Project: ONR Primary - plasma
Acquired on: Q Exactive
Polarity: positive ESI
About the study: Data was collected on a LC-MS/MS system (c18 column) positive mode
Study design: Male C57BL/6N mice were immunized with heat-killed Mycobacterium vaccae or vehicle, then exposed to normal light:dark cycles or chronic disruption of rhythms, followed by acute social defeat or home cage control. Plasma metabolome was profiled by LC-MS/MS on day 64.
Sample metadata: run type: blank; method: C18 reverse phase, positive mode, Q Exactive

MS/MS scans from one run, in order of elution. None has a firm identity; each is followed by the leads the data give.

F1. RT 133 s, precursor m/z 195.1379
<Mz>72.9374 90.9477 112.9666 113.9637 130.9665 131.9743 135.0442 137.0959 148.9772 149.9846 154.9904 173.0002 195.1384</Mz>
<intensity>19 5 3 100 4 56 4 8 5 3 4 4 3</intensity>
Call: Likely formula C12H18O2 ([M+H]+, ion C12H19O2+). Much of the strong signal is not assigned to this ion.

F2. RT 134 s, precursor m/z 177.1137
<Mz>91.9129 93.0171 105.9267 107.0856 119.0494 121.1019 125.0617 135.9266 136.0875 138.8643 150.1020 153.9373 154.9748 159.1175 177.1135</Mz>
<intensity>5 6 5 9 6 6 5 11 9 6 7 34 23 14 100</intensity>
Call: Ion formula probably C9H13N4+. The call may need more than this one scan.

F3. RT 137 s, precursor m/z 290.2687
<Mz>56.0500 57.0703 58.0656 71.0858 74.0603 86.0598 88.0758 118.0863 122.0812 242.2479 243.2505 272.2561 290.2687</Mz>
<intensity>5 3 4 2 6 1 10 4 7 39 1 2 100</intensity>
<assignment>"C3H6N+" "C4H9+" "C3H8N+" "C5H11+" "C3H8NO+" "" "C4H10NO+" "C5H12NO2+" "C4H12NO3+" "C15H32NO+ (loss of CH4O2)" "" "" "precursor"</assignment>
Call: [M+H]+ of C16H35NO3; a weak lead is N,N-bis(2-hydroxyethyl)dodecan-1-amine oxide, CCCCCCCCCCCC[N+]([O-])(CCO)CCO or something close to it. Likely class: Organonitrogen compounds. (p = 0.51).
Possible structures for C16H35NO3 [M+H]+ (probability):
N,N-bis(2-hydroxyethyl)dodecan-1-amine oxide, CCCCCCCCCCCC[N+]([O-])(CCO)CCO 0.31
none of these 0.69

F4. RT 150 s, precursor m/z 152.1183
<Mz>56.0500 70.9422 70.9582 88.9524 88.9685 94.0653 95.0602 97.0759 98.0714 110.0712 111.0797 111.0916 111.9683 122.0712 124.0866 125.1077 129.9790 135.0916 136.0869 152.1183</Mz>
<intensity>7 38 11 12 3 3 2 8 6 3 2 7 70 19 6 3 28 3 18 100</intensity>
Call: Ion formula probably C8H14N3+. The call may need more than this one scan. Much of the strong signal is not assigned to this ion.

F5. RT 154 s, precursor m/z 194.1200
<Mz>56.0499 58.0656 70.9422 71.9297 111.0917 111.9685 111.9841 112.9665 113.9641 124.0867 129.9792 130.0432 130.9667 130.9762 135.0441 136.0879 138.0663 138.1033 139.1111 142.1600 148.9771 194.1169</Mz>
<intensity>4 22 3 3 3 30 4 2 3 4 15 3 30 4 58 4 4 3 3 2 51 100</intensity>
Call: Likely formula C11H15NO2 ([M+H]+, ion C11H16NO2+).

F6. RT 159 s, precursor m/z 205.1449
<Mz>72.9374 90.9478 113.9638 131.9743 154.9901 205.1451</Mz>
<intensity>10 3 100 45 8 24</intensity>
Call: Reads as inorganic or metal-containing ion. (p = 0.80)

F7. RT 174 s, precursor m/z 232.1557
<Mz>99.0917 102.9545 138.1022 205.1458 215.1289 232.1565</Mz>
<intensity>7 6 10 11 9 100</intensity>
<assignment>"C5H11N2+" "" "C7H12N3+ (loss of C5H6N2)" "" "C12H15N4+ (loss of NH3)" "precursor"</assignment>
Call: Likely formula C12H17N5 ([M+H]+, ion C12H18N5+). (p = 0.78)

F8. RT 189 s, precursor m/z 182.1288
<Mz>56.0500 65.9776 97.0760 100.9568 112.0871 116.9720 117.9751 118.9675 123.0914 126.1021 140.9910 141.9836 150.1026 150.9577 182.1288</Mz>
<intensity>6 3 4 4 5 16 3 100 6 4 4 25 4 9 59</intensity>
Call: Formula: undetermined. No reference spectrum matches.

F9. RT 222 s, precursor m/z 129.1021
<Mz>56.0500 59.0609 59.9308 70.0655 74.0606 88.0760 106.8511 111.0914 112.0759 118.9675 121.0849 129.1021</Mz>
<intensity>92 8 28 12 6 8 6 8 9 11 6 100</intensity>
<assignment>"C3H6N+ (loss of C3H7NO)" "C2H7N2+ (loss of C4H6O)" "" "C4H8N+ (loss of C2H5NO)" "C3H8NO+ (loss of C3H5N)" "C4H10NO+ (loss of C2H3N)" "" "C6H11N2+ (loss of H2O)" "C6H10NO+ (loss of NH3)" "" "" "precursor"</assignment>
Call: Likely formula C6H12N2O ([M+H]+, ion C6H13N2O+). (p = 0.88)

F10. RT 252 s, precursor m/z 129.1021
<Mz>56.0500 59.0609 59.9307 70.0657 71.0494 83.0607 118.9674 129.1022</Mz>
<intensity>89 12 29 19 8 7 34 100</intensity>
<assignment>"C3H6N+ (loss of C3H7NO)" "C2H7N2+ (loss of C4H6O)" "" "C4H8N+ (loss of C2H5NO)" "C4H7O+ (loss of C2H6N2)" "C4H7N2+ (loss of C2H6O)" "" "precursor"</assignment>
Call: Likely formula C6H12N2O ([M+H]+, ion C6H13N2O+). (p = 0.87)

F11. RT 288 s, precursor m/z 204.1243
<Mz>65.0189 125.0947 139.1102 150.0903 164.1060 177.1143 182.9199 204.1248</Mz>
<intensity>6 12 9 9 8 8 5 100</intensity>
<assignment>"" "" "" "C7H10N4+•" "C8H12N4+•" "" "" "precursor"</assignment>
Call: Ion formula probably C10H14N5+. (p = 0.59)

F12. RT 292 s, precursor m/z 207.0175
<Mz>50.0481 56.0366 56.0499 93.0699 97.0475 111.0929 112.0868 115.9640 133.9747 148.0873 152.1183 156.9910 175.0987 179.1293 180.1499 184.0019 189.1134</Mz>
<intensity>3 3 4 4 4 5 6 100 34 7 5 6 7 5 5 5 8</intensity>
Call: Reads as inorganic or metal-containing ion. (p = 0.80)

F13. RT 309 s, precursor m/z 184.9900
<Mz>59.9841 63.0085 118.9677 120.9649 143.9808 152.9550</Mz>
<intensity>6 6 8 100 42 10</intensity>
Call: Reads as inorganic or metal-containing ion. (p = 0.80)

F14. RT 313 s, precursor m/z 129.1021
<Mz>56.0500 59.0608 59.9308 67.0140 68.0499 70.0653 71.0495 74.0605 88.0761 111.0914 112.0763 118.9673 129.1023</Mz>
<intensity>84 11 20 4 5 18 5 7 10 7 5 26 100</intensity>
<assignment>"C3H6N+ (loss of C3H7NO)" "C2H7N2+ (loss of C4H6O)" "" "" "C4H6N+ (loss of C2H7NO)" "C4H8N+ (loss of C2H5NO)" "C4H7O+ (loss of C2H6N2)" "C3H8NO+ (loss of C3H5N)" "C4H10NO+ (loss of C2H3N)" "C6H11N2+ (loss of H2O)" "C6H10NO+ (loss of NH3)" "" "precursor"</assignment>
Call: Likely formula C6H12N2O ([M+H]+, ion C6H13N2O+). (p = 0.88)

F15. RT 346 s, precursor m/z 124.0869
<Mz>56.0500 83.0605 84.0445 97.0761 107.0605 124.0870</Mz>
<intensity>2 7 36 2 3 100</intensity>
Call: Likely formula C6H9N3 ([M+H]+, ion C6H10N3+).

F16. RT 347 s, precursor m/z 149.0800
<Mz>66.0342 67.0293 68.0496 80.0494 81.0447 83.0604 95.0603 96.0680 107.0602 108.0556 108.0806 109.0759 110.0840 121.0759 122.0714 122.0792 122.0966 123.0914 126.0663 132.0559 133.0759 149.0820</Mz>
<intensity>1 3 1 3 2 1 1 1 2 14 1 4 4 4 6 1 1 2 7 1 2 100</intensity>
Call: Formula: undetermined. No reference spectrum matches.

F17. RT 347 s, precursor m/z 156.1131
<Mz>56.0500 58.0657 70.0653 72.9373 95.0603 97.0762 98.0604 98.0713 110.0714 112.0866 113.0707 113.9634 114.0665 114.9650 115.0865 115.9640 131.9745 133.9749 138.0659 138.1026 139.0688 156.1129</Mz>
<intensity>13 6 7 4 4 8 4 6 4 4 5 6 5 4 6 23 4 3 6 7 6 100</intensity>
<assignment>"C3H6N+" "C3H8N+ (loss of C4H6N2O)" "C4H8N+ (loss of C3H6N2O)" "" "C5H7N2+ (loss of C2H7NO)" "C5H9N2+ (loss of C2H5NO)" "C5H8NO+ (loss of C2H6N2)" "C4H8N3+ (loss of C3H6O)" "C5H8N3+ (loss of C2H6O)" "C5H10N3+ (loss of C2H4O)" "C5H9N2O+ (loss of C2H5N)" "" "C4H8N3O+ (loss of C3H6)" "" "C5H11N2O+ (loss of C2H3N)" "" "" "" "" "C7H12N3+ (loss of H2O)" "" "precursor"</assignment>
Call: Likely formula C7H13N3O ([M+H]+, ion C7H14N3O+). (p = 0.79).
Possible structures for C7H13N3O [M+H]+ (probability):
N-[2-[(5S)-4,5-dihydro-1H-imidazol-5-yl]ethyl]acetamide, CC(=O)NCCC1CN=CN1 0.11
CN1C(=O)NC2CNCCC21 0.05
CC(=O)NN1C=CN(C)CC1 (in silico) 0.03
OC1CNC2=NCCCN2C1 (in silico) 0.03
none of these 0.78

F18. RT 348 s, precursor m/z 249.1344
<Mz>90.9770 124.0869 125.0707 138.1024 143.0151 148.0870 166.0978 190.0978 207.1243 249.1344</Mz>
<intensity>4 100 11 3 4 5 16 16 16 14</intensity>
<assignment>"" "C6H10N3+" "C6H9N2O+" "" "" "C8H10N3+" "C8H12N3O+ (loss of C4H5NO)" "C10H12N3O+ (loss of C2H5NO)" "C10H15N4O+ (loss of C2H2O)" "precursor"</assignment>
Call: Ion formula probably C12H17N4O2+. (p = 0.57)

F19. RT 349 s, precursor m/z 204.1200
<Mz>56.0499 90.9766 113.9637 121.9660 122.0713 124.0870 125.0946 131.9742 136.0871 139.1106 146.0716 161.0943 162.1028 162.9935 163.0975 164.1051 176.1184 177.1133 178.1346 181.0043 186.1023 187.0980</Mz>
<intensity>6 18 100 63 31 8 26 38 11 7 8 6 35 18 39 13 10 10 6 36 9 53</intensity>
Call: Formula: undetermined. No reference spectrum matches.

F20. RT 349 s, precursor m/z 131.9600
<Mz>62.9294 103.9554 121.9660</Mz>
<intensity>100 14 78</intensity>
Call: Reads as inorganic or metal-containing ion. (p = 0.80)

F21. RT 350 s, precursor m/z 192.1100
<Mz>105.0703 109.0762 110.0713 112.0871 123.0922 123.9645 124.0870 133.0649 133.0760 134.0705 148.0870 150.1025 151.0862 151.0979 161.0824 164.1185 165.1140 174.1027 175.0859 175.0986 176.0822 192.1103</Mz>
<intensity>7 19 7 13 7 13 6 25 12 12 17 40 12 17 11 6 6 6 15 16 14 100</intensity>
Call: Formula: undetermined. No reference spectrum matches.

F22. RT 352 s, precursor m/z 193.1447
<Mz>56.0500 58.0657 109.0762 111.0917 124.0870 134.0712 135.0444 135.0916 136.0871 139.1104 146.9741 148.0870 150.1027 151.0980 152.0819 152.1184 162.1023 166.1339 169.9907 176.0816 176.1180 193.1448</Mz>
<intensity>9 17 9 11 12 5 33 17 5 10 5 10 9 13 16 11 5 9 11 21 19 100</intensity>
<assignment>"C3H6N+" "C3H8N+" "C6H9N2+ (loss of C4H8N2)" "C6H11N2+ (loss of C4H6N2)" "C6H10N3+ (loss of C4H7N)" "C7H8N3+ (loss of C3H9N)" "" "C8H11N2+ (loss of C2H6N2)" "C7H10N3+ (loss of C3H7N)" "" "" "C8H10N3+ (loss of C2H7N)" "C8H12N3+ (loss of C2H5N)" "C7H11N4+ (loss of C3H6)" "" "C8H14N3+ (loss of C2H3N)" "C9H12N3+ (loss of CH5N)" "C9H16N3+ (loss of HCN)" "" "" "C10H14N3+ (loss of NH3)" "precursor"</assignment>
Call: Ion formula C10H17N4+; adduct and structure open. This ion alone may not settle the call. (p = 0.91)
